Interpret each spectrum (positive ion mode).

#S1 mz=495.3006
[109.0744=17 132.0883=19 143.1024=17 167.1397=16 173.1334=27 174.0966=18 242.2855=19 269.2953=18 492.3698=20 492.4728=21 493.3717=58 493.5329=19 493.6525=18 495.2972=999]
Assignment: Tentative composition C29H45NaO3P+. Another ion of the same compound would help confirm this. Retention 8.3 min.

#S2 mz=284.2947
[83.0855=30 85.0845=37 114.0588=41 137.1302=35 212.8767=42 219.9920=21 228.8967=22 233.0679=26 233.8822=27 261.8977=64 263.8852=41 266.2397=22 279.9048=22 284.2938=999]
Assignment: Tentative composition C18H38NO+. Retention 8.4 min.

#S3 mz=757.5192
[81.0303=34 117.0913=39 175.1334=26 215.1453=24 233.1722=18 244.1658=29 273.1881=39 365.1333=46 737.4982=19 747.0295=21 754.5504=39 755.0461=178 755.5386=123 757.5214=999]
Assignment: Tentative composition C41H75NO9P+. The selected precursor is its M+1 isotope peak. Retention 8.4 min.

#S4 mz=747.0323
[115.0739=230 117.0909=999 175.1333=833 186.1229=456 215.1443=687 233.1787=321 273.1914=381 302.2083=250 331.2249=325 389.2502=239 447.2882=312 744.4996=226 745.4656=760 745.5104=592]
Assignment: Small ions: 117.0909 C6H13O2+. Retention 8.4 min.

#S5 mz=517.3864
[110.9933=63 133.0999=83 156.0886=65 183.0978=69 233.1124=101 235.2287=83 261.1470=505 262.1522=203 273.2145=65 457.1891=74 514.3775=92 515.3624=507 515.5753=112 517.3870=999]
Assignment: Composition C30H54NaO5+; not identified further. This scan alone may not settle the call. Retention 8.4 min.

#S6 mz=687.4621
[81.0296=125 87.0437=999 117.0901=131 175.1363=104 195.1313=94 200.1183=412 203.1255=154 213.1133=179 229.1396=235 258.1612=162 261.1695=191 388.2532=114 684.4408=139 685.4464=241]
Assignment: Small ions: 87.0437 C4H7O2+. Retention 8.4 min.

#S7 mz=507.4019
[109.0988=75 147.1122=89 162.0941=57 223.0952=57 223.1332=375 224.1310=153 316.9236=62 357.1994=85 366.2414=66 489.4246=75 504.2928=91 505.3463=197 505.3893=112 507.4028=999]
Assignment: Tentative composition C29H56NaO5+. This scan alone may not settle the call. Retention 8.5 min.

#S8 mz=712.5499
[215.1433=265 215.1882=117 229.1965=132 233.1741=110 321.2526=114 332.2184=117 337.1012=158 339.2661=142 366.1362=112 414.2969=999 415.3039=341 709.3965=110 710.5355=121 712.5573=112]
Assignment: Tentative composition C44H74NO6+. Confidence 0.88. Retention 8.5 min.
Fragment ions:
215.1433: C15H19O+
233.1741: C12H25O4+
339.2661: C24H35O+
415.3039: C23H43O6+
712.5573: C44H74NO6+ precursor
Ranked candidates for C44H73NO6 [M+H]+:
CCCCCC=CCC=CCCCCCCCC(=O)OC1CCC2(C)C(CCC3C2CC(O)C2(C)C(C(C)CCC(=O)NCC(=O)O)CCC32)C1 0.22
something else 0.78

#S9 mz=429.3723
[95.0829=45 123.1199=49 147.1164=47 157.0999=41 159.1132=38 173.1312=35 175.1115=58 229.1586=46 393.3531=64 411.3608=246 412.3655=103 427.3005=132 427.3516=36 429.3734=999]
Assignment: Composition C29H49O2+; not identified further. Retention 8.5 min.

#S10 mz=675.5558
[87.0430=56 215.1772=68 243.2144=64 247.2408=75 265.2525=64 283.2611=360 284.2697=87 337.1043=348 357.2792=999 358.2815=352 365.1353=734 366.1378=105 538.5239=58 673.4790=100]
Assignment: Tentative composition C42H75O6+. Retention 8.5 min.

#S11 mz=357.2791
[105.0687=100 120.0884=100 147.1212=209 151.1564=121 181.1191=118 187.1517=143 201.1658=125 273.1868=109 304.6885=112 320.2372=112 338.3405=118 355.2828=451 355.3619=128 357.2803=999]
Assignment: Unassigned. Retention 8.5 min.

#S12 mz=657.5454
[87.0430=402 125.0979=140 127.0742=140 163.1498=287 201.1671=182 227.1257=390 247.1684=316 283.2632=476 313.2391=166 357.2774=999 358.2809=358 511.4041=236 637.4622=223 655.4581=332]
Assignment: Composition C42H73O5+; not identified further. Retention 8.5 min.

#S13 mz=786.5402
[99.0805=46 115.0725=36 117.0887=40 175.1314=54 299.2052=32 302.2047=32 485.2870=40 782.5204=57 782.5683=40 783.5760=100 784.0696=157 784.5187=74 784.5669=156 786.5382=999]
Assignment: Tentative composition C46H77NO7P+. This scan alone may not settle the call. Retention 8.5 min.

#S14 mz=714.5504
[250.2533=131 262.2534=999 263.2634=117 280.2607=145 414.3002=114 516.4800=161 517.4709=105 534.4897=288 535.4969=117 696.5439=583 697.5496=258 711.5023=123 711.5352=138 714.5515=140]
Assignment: Composition C40H76NO9+; not identified further. This scan alone may not settle the call. Retention 8.5 min.

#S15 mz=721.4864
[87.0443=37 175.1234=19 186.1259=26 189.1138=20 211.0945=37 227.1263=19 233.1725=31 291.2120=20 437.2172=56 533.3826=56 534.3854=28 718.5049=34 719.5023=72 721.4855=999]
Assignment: Tentative composition C39H70NaO10+. This scan alone may not settle the call. Retention 8.5 min.

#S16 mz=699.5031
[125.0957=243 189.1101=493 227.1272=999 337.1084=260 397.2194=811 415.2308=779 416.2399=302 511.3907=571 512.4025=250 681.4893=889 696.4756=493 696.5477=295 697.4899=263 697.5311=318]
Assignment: Tentative composition C39H71O10+. This scan alone may not settle the call. Retention 8.5 min.

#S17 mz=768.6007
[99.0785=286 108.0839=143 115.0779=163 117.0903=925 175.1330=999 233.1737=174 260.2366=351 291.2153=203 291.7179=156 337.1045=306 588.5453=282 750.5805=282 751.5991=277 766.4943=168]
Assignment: Tentatively the lipid HexCer 38:3;O3 (C44H81NO9, [M+H]+). This scan alone may not settle the call. Confidence 0.55. Retention 8.6 min.
Fragment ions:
117.0903: C6H13O2+
175.1330: C9H19O3+
233.1737: C12H25O4+
260.2366: C18H30N+
291.2153: C15H31O5+
588.5453: C39H72O3+•

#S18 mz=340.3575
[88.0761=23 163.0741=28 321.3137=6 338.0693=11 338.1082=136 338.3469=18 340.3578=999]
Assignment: Composition C22H46NO+; not identified further. This scan alone may not settle the call. Retention 8.6 min.

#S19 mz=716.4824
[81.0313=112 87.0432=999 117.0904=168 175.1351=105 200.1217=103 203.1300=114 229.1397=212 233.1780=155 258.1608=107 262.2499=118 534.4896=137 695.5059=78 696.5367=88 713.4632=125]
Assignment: Small ions: 117.0904 C6H13O2+, 87.0432 C4H7O2+. Retention 8.6 min.

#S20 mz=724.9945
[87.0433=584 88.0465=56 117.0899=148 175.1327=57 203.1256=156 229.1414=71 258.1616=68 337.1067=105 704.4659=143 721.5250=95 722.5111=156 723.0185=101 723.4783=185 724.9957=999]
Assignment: Small ions: 87.0433 C4H7O2+. Retention 8.6 min.

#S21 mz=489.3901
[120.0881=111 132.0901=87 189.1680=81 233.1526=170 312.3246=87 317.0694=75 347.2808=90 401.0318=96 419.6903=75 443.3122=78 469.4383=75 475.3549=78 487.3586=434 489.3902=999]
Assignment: No annotation. Retention 8.6 min.

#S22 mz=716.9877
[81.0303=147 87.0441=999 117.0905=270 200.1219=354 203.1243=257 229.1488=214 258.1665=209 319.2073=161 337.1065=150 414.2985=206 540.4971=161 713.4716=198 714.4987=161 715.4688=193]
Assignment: Small ions: 117.0905 C6H13O2+, 87.0441 C4H7O2+. Retention 8.6 min.

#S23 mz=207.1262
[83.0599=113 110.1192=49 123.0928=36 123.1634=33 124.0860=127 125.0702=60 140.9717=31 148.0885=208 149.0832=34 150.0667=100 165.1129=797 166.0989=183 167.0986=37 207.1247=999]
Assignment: Unassigned. Retention 8.7 min.

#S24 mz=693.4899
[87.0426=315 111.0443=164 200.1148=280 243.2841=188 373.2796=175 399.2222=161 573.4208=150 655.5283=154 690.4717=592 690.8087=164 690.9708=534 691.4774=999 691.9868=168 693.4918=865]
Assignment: Small ions: 111.0443 C6H7O2+. Retention 8.7 min.

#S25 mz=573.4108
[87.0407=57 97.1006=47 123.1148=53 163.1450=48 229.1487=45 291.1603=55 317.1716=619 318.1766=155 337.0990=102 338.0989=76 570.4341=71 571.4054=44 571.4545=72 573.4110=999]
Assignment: Tentative composition C33H58NaO6+. This scan alone may not settle the call. Confidence 0.76. Retention 8.7 min.
Fragment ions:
97.1006: C7H13+
317.1716: C17H26NaO4+
573.4110: C33H58NaO6+ precursor

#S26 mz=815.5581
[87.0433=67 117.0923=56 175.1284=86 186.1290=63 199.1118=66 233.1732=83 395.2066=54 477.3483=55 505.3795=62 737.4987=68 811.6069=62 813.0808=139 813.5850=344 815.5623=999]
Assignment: Tentative composition C42H82NNaO10P+. The selected precursor is its M+1 isotope peak. Retention 8.7 min.

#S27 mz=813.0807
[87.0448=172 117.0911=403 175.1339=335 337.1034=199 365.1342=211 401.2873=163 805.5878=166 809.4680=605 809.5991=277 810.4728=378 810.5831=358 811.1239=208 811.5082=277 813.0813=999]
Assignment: Small ions: 117.0911 C6H13O2+. Retention 8.7 min.

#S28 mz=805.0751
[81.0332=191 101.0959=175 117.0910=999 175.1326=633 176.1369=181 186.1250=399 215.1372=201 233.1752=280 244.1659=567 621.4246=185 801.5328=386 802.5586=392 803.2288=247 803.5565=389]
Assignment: Small ions: 117.0910 C6H13O2+, 101.0959 C6H13O+, 81.0332 C5H5O+. Retention 8.7 min.

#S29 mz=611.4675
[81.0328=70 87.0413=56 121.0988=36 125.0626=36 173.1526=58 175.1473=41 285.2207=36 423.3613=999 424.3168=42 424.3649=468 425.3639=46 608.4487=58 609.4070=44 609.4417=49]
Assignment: Tentative composition C39H63O5+. Confidence 0.56. Retention 8.7 min.
Fragment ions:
81.0328: C5H5O+
173.1526: C10H21O2+
175.1473: C13H19+
423.3613: C30H47O+

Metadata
Organism: Homo sapiens
Mass spectrometer: maXis
Run details: material: feces
Dataset: Danone fermentation study
Repository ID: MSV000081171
